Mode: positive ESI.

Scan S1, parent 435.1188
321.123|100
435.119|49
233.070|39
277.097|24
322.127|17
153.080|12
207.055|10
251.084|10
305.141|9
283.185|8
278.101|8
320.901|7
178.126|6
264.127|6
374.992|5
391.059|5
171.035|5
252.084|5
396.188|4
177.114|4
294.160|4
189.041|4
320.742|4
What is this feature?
Tentative formulas, best first: C15H23N4O9S+ 0.12. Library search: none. Retention 127 s.

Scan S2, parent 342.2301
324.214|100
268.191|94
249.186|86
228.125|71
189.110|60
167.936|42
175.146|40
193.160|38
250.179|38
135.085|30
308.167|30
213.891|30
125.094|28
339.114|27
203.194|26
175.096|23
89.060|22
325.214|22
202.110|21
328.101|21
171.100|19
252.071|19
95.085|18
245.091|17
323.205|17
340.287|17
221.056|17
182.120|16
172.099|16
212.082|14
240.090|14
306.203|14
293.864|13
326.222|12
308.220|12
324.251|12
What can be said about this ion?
By mass alone: 89.060 C4H9O2+. Commonly read as 89.060 (polyethylene glycol unit), though other structures fit. Tentative formulas, best first: C18H32NO5+ 0.20. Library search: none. Retention 268 s.

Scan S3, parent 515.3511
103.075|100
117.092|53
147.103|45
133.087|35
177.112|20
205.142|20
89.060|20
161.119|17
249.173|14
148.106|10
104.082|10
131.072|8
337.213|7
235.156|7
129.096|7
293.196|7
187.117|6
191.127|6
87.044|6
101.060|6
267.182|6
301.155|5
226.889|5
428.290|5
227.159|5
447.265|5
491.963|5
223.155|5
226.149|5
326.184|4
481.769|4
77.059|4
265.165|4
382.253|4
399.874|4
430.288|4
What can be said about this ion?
By mass alone: 104.082 C3H10N3O+, 89.060 C4H9O2+, 87.044 C4H7O2+. Commonly read as 89.060 (polyethylene glycol unit), though other structures fit. Formula: undetermined. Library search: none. Retention 291 s.

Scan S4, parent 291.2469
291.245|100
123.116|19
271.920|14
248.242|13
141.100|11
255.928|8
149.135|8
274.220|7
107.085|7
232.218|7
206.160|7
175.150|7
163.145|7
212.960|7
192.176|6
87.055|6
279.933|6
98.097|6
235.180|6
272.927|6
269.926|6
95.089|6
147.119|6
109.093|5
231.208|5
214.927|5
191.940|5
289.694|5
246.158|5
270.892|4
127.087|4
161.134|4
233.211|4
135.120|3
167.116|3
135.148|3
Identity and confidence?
Neutral losses: NH3 to 274.220, HNCO to 248.242. By mass alone: 98.097 C6H12N+, 87.055 C3H7N2O+. Formula: undetermined. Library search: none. Retention 342 s.

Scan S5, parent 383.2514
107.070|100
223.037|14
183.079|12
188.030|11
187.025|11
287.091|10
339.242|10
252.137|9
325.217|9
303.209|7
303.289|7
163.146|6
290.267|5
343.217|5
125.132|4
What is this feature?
[M+H]+ of C18H38O6S; a weak lead is 2-(2-tetradecoxyethoxy)ethyl hydrogen sulfate, CCCCCCCCCCCCCCOCCOCCOS(=O)(=O)O or something close to it. This scan alone may not settle the call. Estimated probability 0.59. Retention 418 s.
Candidates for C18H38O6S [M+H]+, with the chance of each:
- 2-(2-tetradecoxyethoxy)ethyl hydrogen sulfate, CCCCCCCCCCCCCCOCCOCCOS(=O)(=O)O 59%
- other 41%
Peak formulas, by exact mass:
- m/z 303.289 C18H39O3+ (loss of SO3)
- m/z 125.132 C9H17+
- m/z 107.070 C4H11O3+

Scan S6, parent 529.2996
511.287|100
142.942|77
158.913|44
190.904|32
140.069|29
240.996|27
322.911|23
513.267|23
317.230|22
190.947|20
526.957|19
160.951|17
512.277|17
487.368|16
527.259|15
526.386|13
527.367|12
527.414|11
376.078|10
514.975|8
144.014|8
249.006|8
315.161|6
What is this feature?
Neutral losses: NH3 to 512.277, H2O to 511.287. Formula: undetermined. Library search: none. Retention 584 s.

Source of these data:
Organism: Homo sapiens
Instrument: maXis
Run details: clinical group: healthy; extract: ethanol-water 1:1; method: C18 reverse phase, ESI positive, maXis; material: facial skin swab
Data set: Shiseido skin samples
Accession: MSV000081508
